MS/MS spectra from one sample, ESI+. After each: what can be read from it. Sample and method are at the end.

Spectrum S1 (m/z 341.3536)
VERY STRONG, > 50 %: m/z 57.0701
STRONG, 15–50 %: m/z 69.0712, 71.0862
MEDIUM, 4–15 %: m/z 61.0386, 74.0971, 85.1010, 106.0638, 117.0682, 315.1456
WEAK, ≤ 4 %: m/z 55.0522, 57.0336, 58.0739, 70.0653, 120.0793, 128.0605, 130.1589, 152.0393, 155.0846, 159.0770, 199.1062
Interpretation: Tentative composition C21H45N2O+. Retention 8.2 min.
Peaks: 57.0701 C4H9+; 71.0862 C5H11+; 74.0971 C4H12N+; 85.1010 C6H13+

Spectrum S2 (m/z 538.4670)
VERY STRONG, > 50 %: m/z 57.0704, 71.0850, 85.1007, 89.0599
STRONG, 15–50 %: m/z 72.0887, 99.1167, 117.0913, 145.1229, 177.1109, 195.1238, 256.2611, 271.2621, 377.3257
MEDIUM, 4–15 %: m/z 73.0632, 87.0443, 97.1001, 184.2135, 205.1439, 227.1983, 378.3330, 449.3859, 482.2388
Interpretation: Likely formula C29H60O7 ([M+NH4]+, ion C29H64NO7+). Retention 8.2 min.
Peaks: 57.0704 C4H9+; 71.0850 C5H11+; 85.1007 C6H13+; 87.0443 C4H7O2+; 97.1001 C7H13+; 99.1167 C7H15+; 117.0913 C6H13O2+; 145.1229 C8H17O2+; 205.1439 C10H21O4+; 271.2621 C17H35O2+; 377.3257 C21H45O5+ (loss of C8H19NO2)
Candidates for C29H60O7 [M+NH4]+, with the chance of each: CCCCCCCCCCCCCCCCCOCCOCCOCCOCCOCCOCCO: 29%; CCCCCCCCCCCCCCCOCC(C)OCC(C)OCCOCCOCCOCCO: 4%; CCCCCCCCCCCCCCCOCCOCCOCCOCCOCCOCCOCC: 3%; none of these: 64%

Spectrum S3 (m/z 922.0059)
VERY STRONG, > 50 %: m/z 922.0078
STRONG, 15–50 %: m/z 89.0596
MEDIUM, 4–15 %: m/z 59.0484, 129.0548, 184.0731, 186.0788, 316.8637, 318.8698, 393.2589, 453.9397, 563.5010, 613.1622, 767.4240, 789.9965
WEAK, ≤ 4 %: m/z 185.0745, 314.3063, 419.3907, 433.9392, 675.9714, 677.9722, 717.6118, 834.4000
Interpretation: Fragments with one fitting formula: 129.0548 C6H9O3+, 89.0596 C4H9O2+, 59.0484 C3H7O+. Often a marker: 89.0596 (polyethylene glycol unit); isomers are possible. Retention 8.2 min.

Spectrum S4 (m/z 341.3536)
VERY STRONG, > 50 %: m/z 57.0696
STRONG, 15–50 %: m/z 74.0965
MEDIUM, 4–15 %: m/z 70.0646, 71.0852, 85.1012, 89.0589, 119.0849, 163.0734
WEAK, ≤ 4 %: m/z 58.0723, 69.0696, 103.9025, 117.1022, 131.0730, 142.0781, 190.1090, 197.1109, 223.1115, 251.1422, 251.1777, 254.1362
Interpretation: Tentative composition C21H45N2O+. Retention 8.2 min.
Peaks: 57.0696 C4H9+; 70.0646 C4H8N+; 71.0852 C5H11+; 74.0965 C4H12N+; 85.1012 C6H13+; 119.0849 C9H11+

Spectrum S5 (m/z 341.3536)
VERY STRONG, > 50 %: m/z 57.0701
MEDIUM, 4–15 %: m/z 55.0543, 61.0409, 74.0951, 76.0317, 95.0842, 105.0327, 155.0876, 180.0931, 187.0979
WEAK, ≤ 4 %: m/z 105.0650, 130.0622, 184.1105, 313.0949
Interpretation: Tentative composition C21H45N2O+. This scan alone may not settle the call. Retention 8.1 min.
Peaks: 55.0543 C4H7+; 57.0701 C4H9+
Candidates for C21H44N2O [M+H]+, with the chance of each: N-[3-(dimethylamino)propyl]hexadecanamide, CCCCCCCCCCCCCCCC(=O)NCCCN(C)C: 10%; 3-(dimethylamino)-N-hexadecylpropanamide, CCCCCCCCCCCCCCCCNC(=O)CCN(C)C: 4%; none of these: 86%

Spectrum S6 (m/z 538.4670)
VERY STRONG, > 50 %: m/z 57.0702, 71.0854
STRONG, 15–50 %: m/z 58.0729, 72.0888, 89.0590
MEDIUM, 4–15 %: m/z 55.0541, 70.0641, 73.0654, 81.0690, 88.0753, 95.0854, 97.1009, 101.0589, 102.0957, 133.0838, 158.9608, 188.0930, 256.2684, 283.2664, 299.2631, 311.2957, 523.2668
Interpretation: Likely formula C29H60O7 ([M+NH4]+, ion C29H64NO7+). Retention 8.2 min.
Peaks: 55.0541 C4H7+; 57.0702 C4H9+; 71.0854 C5H11+; 73.0654 C4H9O+; 81.0690 C6H9+; 95.0854 C7H11+; 97.1009 C7H13+; 101.0589 C5H9O2+
Candidates for C29H60O7 [M+NH4]+, with the chance of each: CCCCCCCCCCCCCCCCCOCCOCCOCCOCCOCCOCCO: 44%; CCCCCCCCCCCCCOCCOCCOCCOCCOCCOCCOCCCC: 11%; none of these: 45%

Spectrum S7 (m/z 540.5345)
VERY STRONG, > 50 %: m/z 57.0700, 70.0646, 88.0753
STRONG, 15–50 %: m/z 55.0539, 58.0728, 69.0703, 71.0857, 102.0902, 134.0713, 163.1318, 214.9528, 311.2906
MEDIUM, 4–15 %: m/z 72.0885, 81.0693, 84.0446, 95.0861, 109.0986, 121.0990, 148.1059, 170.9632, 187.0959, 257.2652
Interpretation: Tentative composition C34H70NO3+. Retention 8.2 min.
Peaks: 55.0539 C4H7+; 57.0700 C4H9+; 69.0703 C5H9+; 71.0857 C5H11+; 81.0693 C6H9+; 95.0861 C7H11+; 163.1318 C8H19O3+

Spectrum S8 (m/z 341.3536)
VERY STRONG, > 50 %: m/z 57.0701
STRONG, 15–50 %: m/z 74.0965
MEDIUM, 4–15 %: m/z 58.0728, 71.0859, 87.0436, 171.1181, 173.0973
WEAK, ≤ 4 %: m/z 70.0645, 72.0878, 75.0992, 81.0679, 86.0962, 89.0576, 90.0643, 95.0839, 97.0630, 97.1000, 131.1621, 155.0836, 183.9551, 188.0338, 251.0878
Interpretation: Tentative composition C21H45N2O+. This scan alone may not settle the call. Retention 8.1 min.
Peaks: 57.0701 C4H9+; 71.0859 C5H11+; 74.0965 C4H12N+

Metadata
Organism: Tunicata
Mass spectrometer: 6545 Q-TOF LC/MS
Preparation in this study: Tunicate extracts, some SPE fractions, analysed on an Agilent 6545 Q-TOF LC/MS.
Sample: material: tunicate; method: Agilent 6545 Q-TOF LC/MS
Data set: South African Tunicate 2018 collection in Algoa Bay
